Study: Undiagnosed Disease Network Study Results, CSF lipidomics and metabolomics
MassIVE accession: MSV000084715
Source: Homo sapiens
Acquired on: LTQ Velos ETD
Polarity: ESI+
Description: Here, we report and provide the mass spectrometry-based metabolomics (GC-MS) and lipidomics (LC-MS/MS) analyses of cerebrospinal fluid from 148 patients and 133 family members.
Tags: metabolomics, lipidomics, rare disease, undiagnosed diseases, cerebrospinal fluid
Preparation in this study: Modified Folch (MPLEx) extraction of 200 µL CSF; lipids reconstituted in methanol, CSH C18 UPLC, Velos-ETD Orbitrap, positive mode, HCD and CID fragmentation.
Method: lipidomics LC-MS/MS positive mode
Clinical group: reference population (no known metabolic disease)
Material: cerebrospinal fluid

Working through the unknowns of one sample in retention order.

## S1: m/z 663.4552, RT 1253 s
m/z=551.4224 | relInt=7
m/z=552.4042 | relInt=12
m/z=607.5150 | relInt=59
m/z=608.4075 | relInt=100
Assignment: Tentative composition C42H64O4P+. This scan alone may not settle the call. Much of the strong signal is not assigned to this ion.

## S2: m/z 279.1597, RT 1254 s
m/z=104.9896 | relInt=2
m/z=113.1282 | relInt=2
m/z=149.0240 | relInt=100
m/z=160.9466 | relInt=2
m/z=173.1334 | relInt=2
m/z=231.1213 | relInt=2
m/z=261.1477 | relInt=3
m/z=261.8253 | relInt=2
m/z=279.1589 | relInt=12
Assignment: C16H23O4+; most likely C16H22O4 as [M+H]+. No structure assigned.
Possible structures for C16H22O4 [M+H]+ (probability): 30% Dibutyl phthalate, CCCCOC(=O)c1ccccc1C(=O)OCCCC; 7% Diisobutyl phthalate, CC(C)COC(=O)c1ccccc1C(=O)OCC(C)C; 6% Octyl hydrogen phthalate, CCCCCCCCOC(=O)c1ccccc1C(=O)O; 57% none of these
Fragment ions: 149.0240 = C8H5O3+; 279.1589 = precursor

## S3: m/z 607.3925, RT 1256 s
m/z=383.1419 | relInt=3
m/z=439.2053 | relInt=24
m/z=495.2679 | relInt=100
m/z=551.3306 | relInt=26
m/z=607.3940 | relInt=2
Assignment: C38H56O4P+; most likely C38H55O4P as [M+H]+. No structure assigned.
Possible structures for C38H55O4P [M+H]+ (probability): 16% CC(C)(C)c1ccc(OP(=O)(Oc2ccc(C(C)(C)C)cc2C(C)(C)C)Oc2ccc(C(C)(C)C)cc2C(C)(C)C)cc1 (in silico); 4% (2-tert-butylphenyl) bis(2,4-ditert-butylphenyl) phosphate, CC(C)(C)c1ccc(OP(=O)(Oc2ccccc2C(C)(C)C)Oc2ccc(C(C)(C)C)cc2C(C)(C)C)c(C(C)(C)C)c1; 80% none of these
Fragment ions: 439.2053 = C26H32O4P+; 495.2679 = C30H40O4P+; 551.3306 = C34H48O4P+; 607.3940 = precursor

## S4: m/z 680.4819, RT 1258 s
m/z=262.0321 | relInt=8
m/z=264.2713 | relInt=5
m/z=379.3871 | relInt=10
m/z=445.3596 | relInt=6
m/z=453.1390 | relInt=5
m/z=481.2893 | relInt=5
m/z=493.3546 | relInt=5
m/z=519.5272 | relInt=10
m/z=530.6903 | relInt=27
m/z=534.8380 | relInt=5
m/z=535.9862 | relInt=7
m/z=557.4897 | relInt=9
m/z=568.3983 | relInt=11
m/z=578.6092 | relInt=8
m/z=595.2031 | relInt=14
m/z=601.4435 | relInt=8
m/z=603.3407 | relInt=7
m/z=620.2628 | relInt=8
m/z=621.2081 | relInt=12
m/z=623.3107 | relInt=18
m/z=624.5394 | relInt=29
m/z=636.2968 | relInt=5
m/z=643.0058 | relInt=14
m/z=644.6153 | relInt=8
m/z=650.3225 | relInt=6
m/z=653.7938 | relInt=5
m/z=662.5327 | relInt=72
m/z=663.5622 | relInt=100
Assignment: Tentative composition C42H67NO4P+. This ion alone may not settle the call.

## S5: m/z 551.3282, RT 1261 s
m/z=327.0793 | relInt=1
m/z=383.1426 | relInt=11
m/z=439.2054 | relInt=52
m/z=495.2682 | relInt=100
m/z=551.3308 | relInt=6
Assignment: C34H48O4P+; most likely C34H47O4P as [M+H]+. No structure assigned.
Possible structures for C34H47O4P [M+H]+ (probability): 28% bis(2,4-ditert-butylphenyl) phenyl phosphate, CC(C)(C)c1ccc(OP(=O)(Oc2ccccc2)Oc2ccc(C(C)(C)C)cc2C(C)(C)C)c(C(C)(C)C)c1; 3% CC(C)(C)c1ccc(OP(=O)(Oc2ccc(C(C)(C)C)cc2)Oc2ccc(C(C)(C)C)cc2C(C)(C)C)cc1 (in silico); 69% none of these
Fragment ions: 383.1426 = C22H24O4P+; 439.2054 = C26H32O4P+; 495.2682 = C30H40O4P+; 551.3308 = precursor

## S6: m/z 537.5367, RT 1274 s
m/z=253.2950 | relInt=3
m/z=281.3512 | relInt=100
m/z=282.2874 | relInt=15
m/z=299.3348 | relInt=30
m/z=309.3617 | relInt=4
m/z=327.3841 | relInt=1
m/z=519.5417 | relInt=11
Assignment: Composition C34H69N2O2+; not identified further. This scan alone may not settle the call. Much of the strong signal is not assigned to this ion.

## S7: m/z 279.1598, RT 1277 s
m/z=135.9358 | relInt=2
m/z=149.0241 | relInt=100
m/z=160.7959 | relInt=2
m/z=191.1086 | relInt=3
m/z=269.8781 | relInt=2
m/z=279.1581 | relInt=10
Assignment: C16H23O4+; most likely C16H22O4 as [M+H]+. No structure assigned.
Possible structures for C16H22O4 [M+H]+ (probability): 34% Dibutyl phthalate, CCCCOC(=O)c1ccccc1C(=O)OCCCC; 7% Octyl hydrogen phthalate, CCCCCCCCOC(=O)c1ccccc1C(=O)O; 6% Diisobutyl phthalate, CC(C)COC(=O)c1ccccc1C(=O)OCC(C)C; 53% none of these
Fragment ions: 149.0241 = C8H5O3+; 279.1581 = precursor

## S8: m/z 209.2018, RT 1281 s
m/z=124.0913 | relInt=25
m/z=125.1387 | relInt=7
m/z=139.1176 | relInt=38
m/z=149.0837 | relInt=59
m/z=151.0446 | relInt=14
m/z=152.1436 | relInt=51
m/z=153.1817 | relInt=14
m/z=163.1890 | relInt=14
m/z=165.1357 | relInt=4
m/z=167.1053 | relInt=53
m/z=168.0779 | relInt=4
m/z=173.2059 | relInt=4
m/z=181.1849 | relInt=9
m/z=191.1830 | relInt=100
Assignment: Composition C13H25N2+; not identified further. This scan alone may not settle the call.

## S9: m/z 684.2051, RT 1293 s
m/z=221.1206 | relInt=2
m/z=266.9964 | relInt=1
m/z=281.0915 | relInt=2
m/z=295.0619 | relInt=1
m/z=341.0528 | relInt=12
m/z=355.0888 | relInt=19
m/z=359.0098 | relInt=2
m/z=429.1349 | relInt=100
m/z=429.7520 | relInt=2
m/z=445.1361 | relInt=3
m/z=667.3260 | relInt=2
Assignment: Reads as siloxane background ion. This scan alone may not settle the call.

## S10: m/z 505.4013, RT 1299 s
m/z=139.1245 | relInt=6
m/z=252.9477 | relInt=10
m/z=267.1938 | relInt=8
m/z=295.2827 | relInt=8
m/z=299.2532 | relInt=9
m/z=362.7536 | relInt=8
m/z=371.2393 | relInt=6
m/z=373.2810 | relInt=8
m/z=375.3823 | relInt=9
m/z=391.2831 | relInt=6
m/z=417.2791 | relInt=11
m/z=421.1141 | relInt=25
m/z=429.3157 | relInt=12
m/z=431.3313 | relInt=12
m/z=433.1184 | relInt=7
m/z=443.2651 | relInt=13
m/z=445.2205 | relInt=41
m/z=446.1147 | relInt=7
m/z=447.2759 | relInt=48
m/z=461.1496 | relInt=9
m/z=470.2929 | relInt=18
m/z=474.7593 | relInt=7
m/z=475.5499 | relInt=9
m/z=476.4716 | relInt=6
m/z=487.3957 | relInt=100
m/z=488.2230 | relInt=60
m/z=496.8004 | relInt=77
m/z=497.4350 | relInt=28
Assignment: Tentative composition C30H53N2O4+. This scan alone may not settle the call.

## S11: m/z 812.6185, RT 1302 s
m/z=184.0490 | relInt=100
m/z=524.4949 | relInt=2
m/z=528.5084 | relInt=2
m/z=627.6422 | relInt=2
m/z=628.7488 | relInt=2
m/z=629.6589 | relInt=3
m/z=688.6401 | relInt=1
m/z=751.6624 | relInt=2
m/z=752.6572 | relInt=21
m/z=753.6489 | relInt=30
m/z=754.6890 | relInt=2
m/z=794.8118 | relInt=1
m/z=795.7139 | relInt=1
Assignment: Composition C46H87NO8P+; not identified further. This scan alone may not settle the call.

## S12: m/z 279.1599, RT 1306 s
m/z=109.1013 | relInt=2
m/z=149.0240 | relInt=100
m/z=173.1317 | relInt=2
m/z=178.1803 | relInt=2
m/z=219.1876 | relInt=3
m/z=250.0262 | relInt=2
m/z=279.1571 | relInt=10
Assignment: Tentatively Dibutyl phthalate, CCCCOC(=O)c1ccccc1C(=O)OCCCC or a related isomer (C16H22O4, [M+H]+).
Possible structures for C16H22O4 [M+H]+ (probability): 52% Dibutyl phthalate, CCCCOC(=O)c1ccccc1C(=O)OCCCC; 7% Diisobutyl phthalate, CC(C)COC(=O)c1ccccc1C(=O)OCC(C)C; 5% MEHP, CCCCC(CC)COC(=O)c1ccccc1C(=O)O; 36% none of these
Fragment ions: 149.0240 = C8H5O3+; 279.1571 = precursor

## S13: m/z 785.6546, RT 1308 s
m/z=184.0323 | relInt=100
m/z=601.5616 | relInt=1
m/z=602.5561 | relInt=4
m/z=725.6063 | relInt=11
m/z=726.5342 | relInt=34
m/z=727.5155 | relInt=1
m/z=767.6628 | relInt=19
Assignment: C45H90N2O6P+; most likely C45H89N2O6P as [M+H]+. No structure assigned.

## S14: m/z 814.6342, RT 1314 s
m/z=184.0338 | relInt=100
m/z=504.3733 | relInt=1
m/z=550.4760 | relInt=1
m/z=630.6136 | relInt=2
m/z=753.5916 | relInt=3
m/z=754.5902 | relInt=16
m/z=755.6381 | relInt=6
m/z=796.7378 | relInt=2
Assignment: Tentative composition C46H89NO8P+. This scan alone may not settle the call.

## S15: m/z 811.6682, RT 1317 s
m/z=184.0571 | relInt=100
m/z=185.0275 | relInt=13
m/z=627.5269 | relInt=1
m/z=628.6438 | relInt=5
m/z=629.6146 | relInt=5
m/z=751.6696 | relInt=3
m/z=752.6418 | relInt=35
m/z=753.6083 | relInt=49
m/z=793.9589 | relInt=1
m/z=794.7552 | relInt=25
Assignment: Tentative composition C47H92N2O6P+. This scan alone may not settle the call. Much of the strong signal is not assigned to this ion.

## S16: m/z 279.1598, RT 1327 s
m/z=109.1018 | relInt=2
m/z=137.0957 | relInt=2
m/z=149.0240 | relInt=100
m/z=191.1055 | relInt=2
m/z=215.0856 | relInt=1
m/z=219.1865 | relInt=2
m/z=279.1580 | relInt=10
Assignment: Tentatively Dibutyl phthalate, CCCCOC(=O)c1ccccc1C(=O)OCCCC or a related isomer (C16H22O4, [M+H]+). Likely class: Benzene and substituted derivatives.
Possible structures for C16H22O4 [M+H]+ (probability): 52% Dibutyl phthalate, CCCCOC(=O)c1ccccc1C(=O)OCCCC; 7% Diisobutyl phthalate, CC(C)COC(=O)c1ccccc1C(=O)OCC(C)C; 5% MEHP, CCCCC(CC)COC(=O)c1ccccc1C(=O)O; 36% none of these
Fragment ions: 149.0240 = C8H5O3+; 279.1580 = precursor

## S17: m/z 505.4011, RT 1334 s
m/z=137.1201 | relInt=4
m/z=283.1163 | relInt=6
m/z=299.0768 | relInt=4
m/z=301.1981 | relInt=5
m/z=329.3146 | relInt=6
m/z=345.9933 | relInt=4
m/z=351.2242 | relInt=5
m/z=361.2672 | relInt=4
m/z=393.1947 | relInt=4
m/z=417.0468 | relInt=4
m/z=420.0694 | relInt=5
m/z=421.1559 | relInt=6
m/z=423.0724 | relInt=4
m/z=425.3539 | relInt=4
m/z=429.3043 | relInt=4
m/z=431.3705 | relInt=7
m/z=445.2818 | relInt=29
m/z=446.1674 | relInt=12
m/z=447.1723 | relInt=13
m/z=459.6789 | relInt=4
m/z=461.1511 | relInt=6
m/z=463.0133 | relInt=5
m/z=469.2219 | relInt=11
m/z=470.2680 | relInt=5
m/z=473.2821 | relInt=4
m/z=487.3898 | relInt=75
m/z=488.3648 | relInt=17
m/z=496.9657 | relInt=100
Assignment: Tentative composition C30H53N2O4+. This scan alone may not settle the call.

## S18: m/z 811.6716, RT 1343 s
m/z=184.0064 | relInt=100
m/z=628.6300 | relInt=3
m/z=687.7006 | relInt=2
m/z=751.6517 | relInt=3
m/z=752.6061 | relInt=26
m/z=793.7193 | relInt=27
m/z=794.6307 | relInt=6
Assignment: Tentative composition C47H92N2O6P+. This scan alone may not settle the call.

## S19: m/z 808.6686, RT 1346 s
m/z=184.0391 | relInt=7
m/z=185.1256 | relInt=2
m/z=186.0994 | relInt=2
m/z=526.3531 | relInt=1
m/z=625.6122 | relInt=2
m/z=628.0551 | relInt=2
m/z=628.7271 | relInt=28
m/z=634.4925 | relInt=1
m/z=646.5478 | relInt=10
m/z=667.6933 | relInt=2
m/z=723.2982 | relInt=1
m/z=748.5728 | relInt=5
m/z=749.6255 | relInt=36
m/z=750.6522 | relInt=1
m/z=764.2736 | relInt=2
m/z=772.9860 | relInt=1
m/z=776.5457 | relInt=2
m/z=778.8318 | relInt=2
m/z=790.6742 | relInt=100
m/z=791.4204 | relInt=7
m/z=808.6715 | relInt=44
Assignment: Tentative composition C48H90NO8+. This scan alone may not settle the call. Much of the strong signal is not assigned to this ion.
